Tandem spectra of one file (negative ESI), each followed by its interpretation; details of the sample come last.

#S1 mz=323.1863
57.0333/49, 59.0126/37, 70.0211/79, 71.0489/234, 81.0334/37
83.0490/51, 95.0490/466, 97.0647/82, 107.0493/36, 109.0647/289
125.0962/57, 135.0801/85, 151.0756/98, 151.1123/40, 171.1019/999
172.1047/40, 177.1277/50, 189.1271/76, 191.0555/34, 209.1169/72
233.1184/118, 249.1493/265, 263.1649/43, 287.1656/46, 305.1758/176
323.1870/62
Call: Ion formula probably C18H27O5-. This spectrum alone may not be enough to confirm it. CE 27.5.

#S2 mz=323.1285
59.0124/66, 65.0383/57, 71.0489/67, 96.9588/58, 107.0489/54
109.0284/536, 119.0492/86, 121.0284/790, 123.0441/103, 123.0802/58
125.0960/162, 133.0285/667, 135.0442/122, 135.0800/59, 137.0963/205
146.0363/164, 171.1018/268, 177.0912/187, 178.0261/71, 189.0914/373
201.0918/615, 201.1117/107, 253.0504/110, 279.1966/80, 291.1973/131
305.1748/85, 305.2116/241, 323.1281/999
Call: Ion C20H19O4-, likely [M-H]- of C20H20O4; structure open. CE 27.5.

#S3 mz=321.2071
59.0125/41, 70.0377/44, 71.0489/106, 93.0333/55, 95.0491/43
97.0646/43, 99.0803/106, 101.0596/47, 109.0648/58, 111.0803/38
125.0962/56, 127.0753/50, 137.0961/36, 141.0913/43, 149.0966/43 = C10H13O-
151.0756/56, 177.0917/58 = C11H13O2-, 177.1278/92 = C12H17O-, 187.1118/40, 205.1228/43 = C13H17O2-
245.1911/86 = C17H25O-, 261.1855/37 = C17H25O2-, 265.1443/35 = C15H21O4-, 271.1703/100 = C18H23O2-, 289.1809/517 = C18H25O3-
303.1964/68 = C19H27O3-, 306.1834/76 = C18H26O4-•, 321.2066/999 = precursor
Call: Ion C19H29O4-, likely [M-H]- of C19H30O4; structure open. Confidence 0.80. CE 27.5.

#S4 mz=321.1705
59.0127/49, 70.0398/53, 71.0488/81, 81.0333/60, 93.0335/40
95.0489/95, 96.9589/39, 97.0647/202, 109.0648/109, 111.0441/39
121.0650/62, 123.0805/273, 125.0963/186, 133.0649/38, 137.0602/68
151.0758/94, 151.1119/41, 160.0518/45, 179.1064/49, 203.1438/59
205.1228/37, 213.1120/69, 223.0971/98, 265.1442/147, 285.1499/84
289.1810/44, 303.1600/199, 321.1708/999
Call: Precursor loses H2O to 303.1600, 2 H2O to 285.1499. CE 27.5.

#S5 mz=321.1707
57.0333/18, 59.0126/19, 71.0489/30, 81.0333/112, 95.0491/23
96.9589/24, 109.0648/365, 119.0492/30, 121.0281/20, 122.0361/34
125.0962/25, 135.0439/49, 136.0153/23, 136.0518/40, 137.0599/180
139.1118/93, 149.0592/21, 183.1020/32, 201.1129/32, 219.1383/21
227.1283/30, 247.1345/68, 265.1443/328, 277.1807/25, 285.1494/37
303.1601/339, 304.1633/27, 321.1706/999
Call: Ion formula C18H25O5-; adduct and structure open. CE 27.5.

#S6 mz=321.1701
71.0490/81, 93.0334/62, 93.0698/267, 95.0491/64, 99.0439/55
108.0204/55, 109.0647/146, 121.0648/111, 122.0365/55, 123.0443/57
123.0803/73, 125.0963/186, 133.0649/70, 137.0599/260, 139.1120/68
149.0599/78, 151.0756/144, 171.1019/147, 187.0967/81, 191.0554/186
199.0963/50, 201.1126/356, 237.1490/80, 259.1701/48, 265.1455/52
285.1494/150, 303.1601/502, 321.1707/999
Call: Precursor loses H2O to 303.1601, 2 H2O to 285.1494. By mass alone: 122.0365 C5H4N3O-, 108.0204 C4H2N3O-. CE 27.5.

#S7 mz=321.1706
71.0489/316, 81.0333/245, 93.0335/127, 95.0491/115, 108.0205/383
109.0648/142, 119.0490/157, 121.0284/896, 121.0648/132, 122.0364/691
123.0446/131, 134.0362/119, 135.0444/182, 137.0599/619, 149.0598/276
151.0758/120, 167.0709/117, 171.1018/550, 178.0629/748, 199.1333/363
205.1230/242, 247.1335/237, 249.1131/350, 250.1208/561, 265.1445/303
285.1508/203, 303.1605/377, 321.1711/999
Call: Precursor loses H2O to 303.1605, 2 H2O to 285.1508. By mass alone: 122.0364 C5H4N3O-, 108.0205 C4H2N3O-. CE 27.5.

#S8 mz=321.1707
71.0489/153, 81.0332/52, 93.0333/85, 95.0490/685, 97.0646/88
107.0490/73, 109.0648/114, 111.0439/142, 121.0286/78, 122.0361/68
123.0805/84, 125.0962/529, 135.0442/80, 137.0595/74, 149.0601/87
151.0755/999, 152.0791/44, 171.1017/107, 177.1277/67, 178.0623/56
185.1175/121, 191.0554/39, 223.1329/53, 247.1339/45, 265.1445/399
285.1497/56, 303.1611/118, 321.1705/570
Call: Precursor loses H2O to 303.1611. By mass alone: 122.0361 C5H4N3O-. CE 27.5.

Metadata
Source given for the study: Morus alba
Mass spectrometer: Q Exactive
Data set: Reference metabolome of Morus alba, several tissues, redundant spectra removed
